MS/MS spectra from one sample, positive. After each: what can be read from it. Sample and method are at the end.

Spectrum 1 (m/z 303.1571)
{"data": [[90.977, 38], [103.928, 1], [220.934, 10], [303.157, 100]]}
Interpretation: Ion formula probably C16H24NaO4+. Retention time: 496 s.

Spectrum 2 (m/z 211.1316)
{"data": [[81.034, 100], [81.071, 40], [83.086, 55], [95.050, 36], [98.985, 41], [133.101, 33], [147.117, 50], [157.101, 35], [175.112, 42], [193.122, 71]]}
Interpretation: Losses from the precursor: H2O to 193.122, 3 H2O to 157.101, CH2O2 + H2O to 147.117. Low-mass fragments fit 147.117 C11H15+, 133.101 C10H13+, 95.050 C6H7O+, 83.086 C6H11+, 81.071 C6H9+, 81.034 C5H5O+. No confident formula. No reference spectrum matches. Retention time: 546 s.

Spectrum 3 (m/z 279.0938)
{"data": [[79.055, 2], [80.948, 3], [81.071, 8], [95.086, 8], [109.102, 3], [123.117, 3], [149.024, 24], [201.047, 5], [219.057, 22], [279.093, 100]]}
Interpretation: Ion formula probably C18H16OP+. Retention time: 547 s.

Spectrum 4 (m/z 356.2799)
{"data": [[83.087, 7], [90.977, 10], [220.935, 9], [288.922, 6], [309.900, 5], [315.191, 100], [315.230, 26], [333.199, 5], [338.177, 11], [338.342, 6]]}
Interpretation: Ion formula probably C20H38NO4+. Another ion of the same compound would help confirm this. Some main peaks are unassigned, so the spectrum may be mixed. Retention time: 562 s.

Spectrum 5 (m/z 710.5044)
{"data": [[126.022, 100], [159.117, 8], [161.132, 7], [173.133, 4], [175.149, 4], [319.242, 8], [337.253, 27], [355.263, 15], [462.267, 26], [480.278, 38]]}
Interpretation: Ion formula probably C34H73NNaO12+. Another ion of the same compound would help confirm this. Retention time: 578 s.

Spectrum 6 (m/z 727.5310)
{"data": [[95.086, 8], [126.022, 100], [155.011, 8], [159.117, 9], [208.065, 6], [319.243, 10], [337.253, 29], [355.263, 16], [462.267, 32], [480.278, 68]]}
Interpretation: Low-mass fragments fit 159.117 C12H15+, 95.086 C7H11+. No confident formula. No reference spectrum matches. Retention time: 578 s.

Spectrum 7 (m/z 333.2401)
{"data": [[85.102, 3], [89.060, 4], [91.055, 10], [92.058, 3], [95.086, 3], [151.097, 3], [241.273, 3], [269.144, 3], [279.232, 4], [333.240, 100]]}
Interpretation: Low-mass fragments fit 151.097 C6H15O4+, 95.086 C7H11+, 91.055 C7H7+, 89.060 C4H9O2+, 85.102 C6H13+. Commonly read as 91.055 (benzyl or tropylium), 89.060 (polyethylene glycol unit), though other structures fit. No confident formula. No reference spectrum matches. Retention time: 591 s.

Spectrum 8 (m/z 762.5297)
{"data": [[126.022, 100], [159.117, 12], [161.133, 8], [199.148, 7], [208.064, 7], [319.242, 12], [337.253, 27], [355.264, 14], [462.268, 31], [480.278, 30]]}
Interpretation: Low-mass fragments fit 161.133 C12H17+, 159.117 C12H15+. No confident formula. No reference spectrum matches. Retention time: 605 s.

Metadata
Sample origin: Mus musculus
MS platform: Q Exactive
Study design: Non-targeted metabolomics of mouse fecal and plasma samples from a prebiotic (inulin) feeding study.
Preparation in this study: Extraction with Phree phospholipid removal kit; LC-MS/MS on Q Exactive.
Run details: extract: Phree phospholipid removal kit; material: plasma; treatment: inulin prebiotic
Title: Plasma and Fecal Samples
Tags: metabolomics, plasma
